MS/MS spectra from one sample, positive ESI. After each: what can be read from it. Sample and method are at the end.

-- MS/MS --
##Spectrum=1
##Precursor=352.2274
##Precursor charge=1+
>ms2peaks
68.0001 2,
85.1159 2,
95.0858 3 "C7H11+",
203.8144 3,
214.0861 30 "C13H12NO2+",
228.1024 4 "C14H14NO2+",
263.2185 3,
270.1486 3 "C17H20NO2+ (loss of C6H10)",
352.2277 100 "C23H30NO2+ precursor"
Interpretation: Best ion formula, uncertain: C23H30NO2+. Observed at 7.6 min.

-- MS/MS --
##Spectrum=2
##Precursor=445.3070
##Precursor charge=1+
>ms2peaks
67.0548 12 "C5H7+",
69.0700 5 "C5H9+",
81.0697 6 "C6H9+",
92.9847 5,
95.0855 13 "C7H11+",
109.1013 10 "C8H13+",
135.1169 8 "C10H15+",
239.0883 6,
445.3100 100 "C29H42NaO2+ precursor"
Interpretation: Best ion formula, uncertain: C29H42NaO2+. This ion alone may not settle the call. Observed at 8.5 min.

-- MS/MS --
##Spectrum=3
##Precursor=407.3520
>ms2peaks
67.0545 41 "C5H7+",
69.0703 27 "C5H9+",
79.0543 25 "C6H7+",
81.0701 77 "C6H9+",
83.0857 44 "C6H11+",
83.9780 16,
93.0701 25 "C7H9+",
95.0857 77 "C7H11+",
97.1012 21 "C7H13+",
107.0853 19 "C8H11+",
109.1011 47 "C8H13+",
119.0854 20 "C9H11+",
121.1013 64 "C9H13+",
123.1170 37 "C9H15+",
133.1010 20 "C10H13+",
135.1167 34 "C10H15+",
149.1326 27 "C11H17+",
361.2545 18,
373.6573 15,
389.2473 46,
389.3400 100,
407.3521 77 "C26H47O3+ precursor"
Interpretation: Composition C26H47O3+; not identified further. Observed at 7.4 min.

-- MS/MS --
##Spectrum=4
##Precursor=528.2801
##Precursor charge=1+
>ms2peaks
57.0703 5 "C4H9+",
71.0131 4,
89.0234 53 "C3H5O3+",
105.0336 30 "C7H5O+",
145.0856 6 "C7H13O3+",
163.0754 100 "C10H11O2+",
173.0811 7 "C8H13O4+",
308.2986 2,
503.5229 3
Interpretation: Best ion formula, uncertain: C26H42NO10+. Observed at 7.6 min.

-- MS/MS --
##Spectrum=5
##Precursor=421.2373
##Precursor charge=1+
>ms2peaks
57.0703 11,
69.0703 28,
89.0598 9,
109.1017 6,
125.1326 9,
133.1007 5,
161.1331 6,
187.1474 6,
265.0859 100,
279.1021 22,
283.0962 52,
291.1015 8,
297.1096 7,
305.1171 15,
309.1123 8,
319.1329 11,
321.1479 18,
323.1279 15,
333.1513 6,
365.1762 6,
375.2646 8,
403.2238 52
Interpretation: By mass alone: 161.1331 C12H17+, 133.1007 C10H13+, 125.1326 C9H17+, 109.1017 C8H13+, 89.0598 C4H9O2+, 69.0703 C5H9+, 57.0703 C4H9+. Observed at 7.6 min.

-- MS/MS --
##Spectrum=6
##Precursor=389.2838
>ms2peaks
95.0853 16 "C7H11+",
101.8628 4,
103.0385 6,
107.0856 9 "C8H11+",
121.8910 5,
123.0804 62 "C8H11O+",
125.0963 5 "C8H13O+",
131.0859 5 "C10H11+",
145.1012 7 "C11H13+",
147.1166 21 "C11H15+",
159.1163 8 "C12H15+",
169.1011 26 "C13H13+",
173.1325 17 "C13H17+",
173.8860 5,
177.2078 4,
201.1250 5,
201.1640 26 "C15H21+",
209.8213 4,
219.1746 100 "C15H23O+",
294.2707 5,
321.3412 5,
389.2834 35 "C28H37O+ precursor"
Interpretation: Best ion formula, uncertain: C28H37O+. Observed at 8.9 min.

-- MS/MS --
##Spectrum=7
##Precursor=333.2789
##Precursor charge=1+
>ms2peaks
63.0319 5,
69.0702 7 "C5H9+",
95.0862 5 "C7H11+",
103.0994 5,
121.1010 11 "C9H13+",
123.1166 7 "C9H15+",
135.1164 7 "C10H15+",
191.1796 11 "C14H23+",
209.7725 5,
217.1954 8 "C16H25+",
263.2004 14 "C17H27O2+ (loss of C5H10)",
284.2634 6,
287.2736 10 "C21H35+ (loss of CH2O2)",
297.2577 13 "C22H33+ (loss of 2 H2O)",
315.2668 30,
333.2784 100 "C22H37O2+ precursor"
Interpretation: Composition C22H37O2+; not identified further. Observed at 8.3 min.

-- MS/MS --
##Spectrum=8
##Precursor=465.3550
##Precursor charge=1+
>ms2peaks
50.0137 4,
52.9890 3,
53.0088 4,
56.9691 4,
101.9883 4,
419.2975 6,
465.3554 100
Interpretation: Best ion formula, uncertain: C26H50NaO5+. This ion alone may not settle the call. Observed at 7.4 min.

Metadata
Source given for the study: environmental samples
MS platform: Q Exactive
Sample: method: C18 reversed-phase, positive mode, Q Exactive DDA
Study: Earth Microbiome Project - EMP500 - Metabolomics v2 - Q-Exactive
